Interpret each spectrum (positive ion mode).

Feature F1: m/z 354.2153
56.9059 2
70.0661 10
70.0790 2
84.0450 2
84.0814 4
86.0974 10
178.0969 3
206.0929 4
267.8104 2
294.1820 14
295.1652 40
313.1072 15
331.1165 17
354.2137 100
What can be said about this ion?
By mass alone: 86.0974 C5H12N+, 84.0814 C5H10N+, 84.0450 C4H6NO+, 70.0661 C4H8N+. Possible markers: 86.0974 (leucine or isoleucine immonium), 70.0661 (proline immonium). No formula scored well. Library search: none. Retention time: 14.6 min.

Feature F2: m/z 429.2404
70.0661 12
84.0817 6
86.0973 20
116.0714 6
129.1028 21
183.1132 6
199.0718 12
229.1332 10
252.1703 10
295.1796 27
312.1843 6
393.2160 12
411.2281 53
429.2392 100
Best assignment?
By mass alone: 116.0714 C5H10NO2+, 86.0973 C5H12N+, 84.0817 C5H10N+, 70.0661 C4H8N+. Possible markers: 86.0973 (leucine or isoleucine immonium), 70.0661 (proline immonium). No formula scored well. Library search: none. Retention time: 14.5 min.

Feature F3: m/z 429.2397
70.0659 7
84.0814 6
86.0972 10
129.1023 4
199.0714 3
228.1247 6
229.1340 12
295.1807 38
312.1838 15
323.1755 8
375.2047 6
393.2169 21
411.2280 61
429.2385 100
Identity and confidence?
By mass alone: 86.0972 C5H12N+, 84.0814 C5H10N+, 70.0659 C4H8N+. Possible markers: 86.0972 (leucine or isoleucine immonium). No formula scored well. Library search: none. Retention time: 14.7 min.

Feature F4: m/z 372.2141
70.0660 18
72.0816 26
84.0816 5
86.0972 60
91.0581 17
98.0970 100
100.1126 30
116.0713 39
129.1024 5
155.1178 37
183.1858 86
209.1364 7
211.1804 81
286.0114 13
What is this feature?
By mass alone: 116.0713 C5H10NO2+, 100.1126 C6H14N+, 98.0970 C6H12N+, 86.0972 C5H12N+, 84.0816 C5H10N+, 72.0816 C4H10N+, 70.0660 C4H8N+. Possible markers: 86.0972 (leucine or isoleucine immonium), 70.0660 (proline immonium). No formula scored well. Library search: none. Retention time: 14.6 min.

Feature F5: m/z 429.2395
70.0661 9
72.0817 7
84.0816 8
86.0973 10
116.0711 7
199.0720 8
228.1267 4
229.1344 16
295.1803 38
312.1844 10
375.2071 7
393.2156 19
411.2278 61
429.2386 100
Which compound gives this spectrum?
By mass alone: 116.0711 C5H10NO2+, 86.0973 C5H12N+, 84.0816 C5H10N+, 72.0817 C4H10N+, 70.0661 C4H8N+. Possible markers: 86.0973 (leucine or isoleucine immonium). No formula scored well. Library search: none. Retention time: 14.6 min.

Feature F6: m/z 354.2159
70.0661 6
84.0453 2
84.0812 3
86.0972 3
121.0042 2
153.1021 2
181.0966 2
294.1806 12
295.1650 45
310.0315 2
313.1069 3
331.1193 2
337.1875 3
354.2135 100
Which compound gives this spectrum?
By mass alone: 86.0972 C5H12N+, 84.0812 C5H10N+, 70.0661 C4H8N+. No formula scored well. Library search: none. Retention time: 14.5 min.

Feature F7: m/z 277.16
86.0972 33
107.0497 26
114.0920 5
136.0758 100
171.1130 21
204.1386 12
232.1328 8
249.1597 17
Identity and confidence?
By mass alone: 86.0972 C5H12N+. Possible markers: 86.0972 (leucine or isoleucine immonium). No formula scored well. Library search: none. Retention time: 14.6 min.

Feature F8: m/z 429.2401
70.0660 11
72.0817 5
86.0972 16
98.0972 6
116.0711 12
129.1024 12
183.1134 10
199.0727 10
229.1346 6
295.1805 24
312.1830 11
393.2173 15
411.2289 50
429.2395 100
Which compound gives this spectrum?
By mass alone: 116.0711 C5H10NO2+, 98.0972 C6H12N+, 86.0972 C5H12N+, 72.0817 C4H10N+, 70.0660 C4H8N+. Possible markers: 86.0972 (leucine or isoleucine immonium), 70.0660 (proline immonium). No formula scored well. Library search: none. Retention time: 14.6 min.

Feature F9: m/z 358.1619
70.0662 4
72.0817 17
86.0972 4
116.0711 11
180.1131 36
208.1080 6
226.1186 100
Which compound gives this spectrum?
By mass alone: 116.0711 C5H10NO2+, 72.0817 C4H10N+. No formula scored well. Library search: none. Retention time: 14.6 min.

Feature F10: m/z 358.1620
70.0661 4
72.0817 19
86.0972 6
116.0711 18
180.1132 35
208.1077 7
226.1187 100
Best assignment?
By mass alone: 116.0711 C5H10NO2+, 86.0972 C5H12N+, 72.0817 C4H10N+. No formula scored well. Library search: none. Retention time: 14.6 min.

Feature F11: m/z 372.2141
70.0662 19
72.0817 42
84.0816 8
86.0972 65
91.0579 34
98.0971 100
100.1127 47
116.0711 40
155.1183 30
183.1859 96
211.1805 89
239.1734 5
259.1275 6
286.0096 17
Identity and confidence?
By mass alone: 116.0711 C5H10NO2+, 100.1127 C6H14N+, 98.0971 C6H12N+, 86.0972 C5H12N+, 84.0816 C5H10N+, 72.0817 C4H10N+, 70.0662 C4H8N+. Possible markers: 86.0972 (leucine or isoleucine immonium), 70.0662 (proline immonium). No formula scored well. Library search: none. Retention time: 14.6 min.

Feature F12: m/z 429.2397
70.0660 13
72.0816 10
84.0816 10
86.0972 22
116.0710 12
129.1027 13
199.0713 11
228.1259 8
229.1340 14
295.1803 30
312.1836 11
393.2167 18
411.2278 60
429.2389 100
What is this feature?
By mass alone: 116.0710 C5H10NO2+, 86.0972 C5H12N+, 84.0816 C5H10N+, 72.0816 C4H10N+, 70.0660 C4H8N+. Possible markers: 86.0972 (leucine or isoleucine immonium), 84.0816 (lysine or pipecolate immonium), 70.0660 (proline immonium). No formula scored well. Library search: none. Retention time: 14.6 min.

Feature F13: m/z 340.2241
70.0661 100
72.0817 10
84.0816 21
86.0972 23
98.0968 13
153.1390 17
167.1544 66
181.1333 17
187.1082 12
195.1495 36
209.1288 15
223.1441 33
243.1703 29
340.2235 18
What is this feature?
By mass alone: 98.0968 C6H12N+, 86.0972 C5H12N+, 84.0816 C5H10N+, 72.0817 C4H10N+, 70.0661 C4H8N+. Possible markers: 86.0972 (leucine or isoleucine immonium), 84.0816 (lysine or pipecolate immonium), 70.0661 (proline immonium). No formula scored well. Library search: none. Retention time: 14.7 min.

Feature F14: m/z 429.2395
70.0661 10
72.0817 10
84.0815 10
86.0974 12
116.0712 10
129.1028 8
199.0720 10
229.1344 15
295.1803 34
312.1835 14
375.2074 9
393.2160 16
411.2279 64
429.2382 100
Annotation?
By mass alone: 116.0712 C5H10NO2+, 86.0974 C5H12N+, 84.0815 C5H10N+, 72.0817 C4H10N+, 70.0661 C4H8N+. Possible markers: 86.0974 (leucine or isoleucine immonium), 70.0661 (proline immonium). No formula scored well. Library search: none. Retention time: 14.6 min.

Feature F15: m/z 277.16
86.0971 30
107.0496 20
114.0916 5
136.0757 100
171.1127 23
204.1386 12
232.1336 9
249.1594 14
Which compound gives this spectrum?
By mass alone: 86.0971 C5H12N+. Possible markers: 86.0971 (leucine or isoleucine immonium). No formula scored well. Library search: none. Retention time: 14.6 min.

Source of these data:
Sample origin: Streptomyces coelicolor
MS platform: Diones UltiMate 3000
Study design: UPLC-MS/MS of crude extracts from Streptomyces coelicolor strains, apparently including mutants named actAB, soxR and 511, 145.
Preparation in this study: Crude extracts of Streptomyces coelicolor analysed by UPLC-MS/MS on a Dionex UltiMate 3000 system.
Study: Streptomyces data August 2019
Repository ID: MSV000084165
